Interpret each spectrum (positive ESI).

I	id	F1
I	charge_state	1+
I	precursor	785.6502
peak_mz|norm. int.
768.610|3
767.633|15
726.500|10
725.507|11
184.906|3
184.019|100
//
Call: Ion formula probably C45H90N2O6P+. Retention 1310 s.

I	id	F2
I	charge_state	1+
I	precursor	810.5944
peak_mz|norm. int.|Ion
810.601|9|precursor
752.531|8|
751.526|22|C41H77NaO8P+ (loss of C3H9N)
628.538|23|
627.533|67|
606.556|14|
605.552|43|C39H73O4+
467.254|6|C23H41NaO6P+
184.074|55|
146.982|100|C2H5NaO4P+
//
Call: Ion formula probably C44H86NNaO8P+. This scan alone may not settle the call. Retention 1313 s.

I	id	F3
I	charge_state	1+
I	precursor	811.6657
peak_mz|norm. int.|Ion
794.738|3|
793.727|17|
753.567|2|
752.601|13|
751.588|18|C44H82NO6P+•
628.630|2|
627.620|3|
184.989|3|
184.100|100|C12H12N2+•
//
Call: A weak lead: SM 42:3;O2, C47H91N2O6P, [M+H]+. This scan alone may not settle the call. Retention 1321 s.

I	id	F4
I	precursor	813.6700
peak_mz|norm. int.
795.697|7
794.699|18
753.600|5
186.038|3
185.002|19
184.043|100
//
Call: Ion formula probably C45H93N2NaO6P+. The selected precursor is its M+2 isotope peak. Retention 1323 s.

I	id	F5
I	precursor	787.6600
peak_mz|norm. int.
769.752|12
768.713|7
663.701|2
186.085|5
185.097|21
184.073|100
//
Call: Ion formula probably C45H90N2O6P+. The selected precursor is its M+2 isotope peak. Retention 1334 s.

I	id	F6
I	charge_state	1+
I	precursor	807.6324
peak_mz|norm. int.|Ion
807.638|2|precursor
749.568|3|
748.562|31|C42H80NNaO6P+ (loss of C3H9N)
625.574|8|
624.569|100|
602.588|2|
584.577|3|
146.982|13|C2H5NaO4P+
//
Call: A weak lead: SM 40:2;O2, C45H89N2O6P, [M+Na]+. Retention 1336 s.

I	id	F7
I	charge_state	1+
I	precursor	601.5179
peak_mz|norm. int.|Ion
601.520|100|precursor
545.494|14|C36H65O3+ (loss of C3H4O)
265.253|10|C18H33O+
263.237|15|C18H31O+
135.117|14|C10H15+
123.117|12|C9H15+
121.101|14|C9H13+
109.101|18|C8H13+
97.101|9|C7H13+
95.085|26|C7H11+
//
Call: Ion formula probably C39H69O4+. Retention 1338 s.

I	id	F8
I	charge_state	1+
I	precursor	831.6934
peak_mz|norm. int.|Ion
184.073|100|C5H15NO4P+
125.000|3|
//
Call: C47H96N2O7P+; most likely C47H95N2O7P as [M+H]+. No structure assigned. Retention 1348 s.

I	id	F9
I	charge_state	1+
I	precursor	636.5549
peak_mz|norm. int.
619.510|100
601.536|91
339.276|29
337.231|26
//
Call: Reads as inorganic or metal-containing ion. Retention 1349 s.

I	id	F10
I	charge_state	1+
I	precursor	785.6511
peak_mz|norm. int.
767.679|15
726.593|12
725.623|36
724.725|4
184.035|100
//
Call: Ion formula probably C45H90N2O6P+. This scan alone may not settle the call. Retention 1350 s.

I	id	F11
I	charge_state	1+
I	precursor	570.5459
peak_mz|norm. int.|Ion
570.547|100|precursor
272.297|17|
254.286|8|
225.222|16|C15H29O+
135.117|12|C10H15+
123.117|9|C9H15+
121.101|12|C9H13+
109.101|16|C8H13+
97.101|7|C7H13+
95.085|25|C7H11+
//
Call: Ion formula probably C35H72NO4+. This scan alone may not settle the call. Retention 1351 s.

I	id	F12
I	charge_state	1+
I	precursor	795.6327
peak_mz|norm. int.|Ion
795.636|4|precursor
737.565|16|
736.562|46|C41H80NNaO6P+ (loss of C3H9N)
613.573|32|
612.569|100|
590.589|2|
572.577|3|
146.982|18|C2H5NaO4P+
//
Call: C44H89N2NaO6P+; most likely C44H89N2O6P as [M+Na]+. No structure assigned. Likely class: Sphingolipids. Retention 1355 s.

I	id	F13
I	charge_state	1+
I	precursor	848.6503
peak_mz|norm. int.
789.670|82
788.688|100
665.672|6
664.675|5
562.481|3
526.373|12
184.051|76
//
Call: Ion formula probably C50H91NO7P+. This scan alone may not settle the call. Much of the strong signal is not assigned to this ion. Retention 1359 s.

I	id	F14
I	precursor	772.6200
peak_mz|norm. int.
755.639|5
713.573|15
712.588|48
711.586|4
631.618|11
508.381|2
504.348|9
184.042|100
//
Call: Ion formula probably C44H87NO7P+. This scan alone may not settle the call. Retention 1361 s.

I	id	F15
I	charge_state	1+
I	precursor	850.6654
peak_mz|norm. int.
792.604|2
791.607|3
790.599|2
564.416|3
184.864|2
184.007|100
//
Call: Ion formula probably C50H93NO7P+. This scan alone may not settle the call. Retention 1366 s.

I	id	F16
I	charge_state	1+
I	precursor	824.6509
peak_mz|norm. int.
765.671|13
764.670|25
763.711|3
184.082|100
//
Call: Ion formula probably C48H91NO7P+. Retention 1370 s.

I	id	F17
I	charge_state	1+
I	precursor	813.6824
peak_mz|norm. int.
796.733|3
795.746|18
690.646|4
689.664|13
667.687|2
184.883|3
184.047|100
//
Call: Composition C47H94N2O6P+; not identified further. This scan alone may not settle the call. Retention 1371 s.

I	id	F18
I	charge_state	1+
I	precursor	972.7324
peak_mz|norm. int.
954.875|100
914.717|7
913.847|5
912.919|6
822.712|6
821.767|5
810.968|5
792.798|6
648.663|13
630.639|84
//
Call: Ion formula probably C54H102NO13+. This scan alone may not settle the call. Retention 1375 s.

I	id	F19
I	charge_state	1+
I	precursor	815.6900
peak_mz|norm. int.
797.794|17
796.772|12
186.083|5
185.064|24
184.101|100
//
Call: A weak lead: SM 42:2;O2, C47H93N2O6P, [M+H]+. The selected precursor is its M+2 isotope peak. Retention 1382 s.

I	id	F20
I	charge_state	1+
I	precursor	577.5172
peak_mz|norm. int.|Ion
503.490|11|
321.239|15|
313.253|24|C22H33O+
265.216|100|C17H29O2+
247.213|26|
239.182|47|
151.106|7|
149.072|10|
137.093|7|
135.076|12|
//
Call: C37H69O4+; most likely C37H70O5 as [M+H-H2O]+. No structure assigned. Likely class: Glycerolipids. This scan alone may not settle the call. Retention 1386 s.

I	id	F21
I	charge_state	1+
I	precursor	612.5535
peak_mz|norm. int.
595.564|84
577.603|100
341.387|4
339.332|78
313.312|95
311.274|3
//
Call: Ion formula probably C37H74NO5+. Retention 1391 s.

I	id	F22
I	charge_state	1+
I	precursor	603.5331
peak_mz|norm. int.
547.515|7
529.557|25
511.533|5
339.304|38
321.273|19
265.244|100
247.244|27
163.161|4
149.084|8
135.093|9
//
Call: Ion formula probably C39H71O4+. This scan alone may not settle the call. Much of the strong signal is not assigned to this ion. Retention 1394 s.

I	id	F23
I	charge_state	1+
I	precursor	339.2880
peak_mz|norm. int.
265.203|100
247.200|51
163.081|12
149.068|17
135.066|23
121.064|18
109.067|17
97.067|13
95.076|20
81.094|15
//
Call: Composition C21H39O3+; not identified further. This scan alone may not settle the call. Much of the strong signal is not assigned to this ion. Retention 1396 s.

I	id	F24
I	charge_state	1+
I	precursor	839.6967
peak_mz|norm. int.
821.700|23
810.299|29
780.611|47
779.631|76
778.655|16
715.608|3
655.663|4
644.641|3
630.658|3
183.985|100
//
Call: Composition C49H96N2O6P+; not identified further. This scan alone may not settle the call. Retention 1399 s.

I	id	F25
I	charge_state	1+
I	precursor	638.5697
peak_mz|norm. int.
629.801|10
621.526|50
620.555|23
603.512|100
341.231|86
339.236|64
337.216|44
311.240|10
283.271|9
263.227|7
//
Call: Ion formula probably C39H76NO5+. This scan alone may not settle the call. Much of the strong signal is not assigned to this ion. Retention 1405 s.

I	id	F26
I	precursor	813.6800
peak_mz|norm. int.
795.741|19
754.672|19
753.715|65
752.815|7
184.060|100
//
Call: Ion formula probably C47H94N2O6P+. This scan alone may not settle the call. Retention 1411 s.

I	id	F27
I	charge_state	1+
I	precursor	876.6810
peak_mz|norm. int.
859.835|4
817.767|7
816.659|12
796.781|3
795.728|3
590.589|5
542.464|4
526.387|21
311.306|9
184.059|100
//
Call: Ion formula probably C52H95NO7P+. This scan alone may not settle the call. Retention 1420 s.

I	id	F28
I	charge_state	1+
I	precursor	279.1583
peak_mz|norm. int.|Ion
262.180|5|
149.023|100|C8H5O3+ (loss of C8H18O)
//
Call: C16H23O4+; most likely C16H22O4 as [M+H]+. No structure assigned. Likely class: Benzene and substituted derivatives. Retention 1423 s.
Possible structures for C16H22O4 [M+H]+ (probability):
  Dibutyl phthalate, CCCCOC(=O)c1ccccc1C(=O)OCCCC 27%
  Diisobutyl phthalate, CC(C)COC(=O)c1ccccc1C(=O)OCC(C)C 7%
  Octyl hydrogen phthalate, CCCCCCCCOC(=O)c1ccccc1C(=O)O 7%
  other 59%

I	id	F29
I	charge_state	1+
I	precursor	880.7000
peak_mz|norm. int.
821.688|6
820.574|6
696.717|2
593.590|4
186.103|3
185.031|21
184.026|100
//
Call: Ion formula probably C52H97NO7P+. The selected precursor is its M+2 isotope peak. Retention 1428 s.

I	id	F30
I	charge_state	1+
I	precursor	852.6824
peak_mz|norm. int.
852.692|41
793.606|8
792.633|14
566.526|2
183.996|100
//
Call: Ion formula probably C50H95NO7P+. This scan alone may not settle the call. Retention 1432 s.

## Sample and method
Instrument: LTQ Velos ETD
Method: LC-MS/MS lipidomics positive mode
Run type: pooled QC
Title: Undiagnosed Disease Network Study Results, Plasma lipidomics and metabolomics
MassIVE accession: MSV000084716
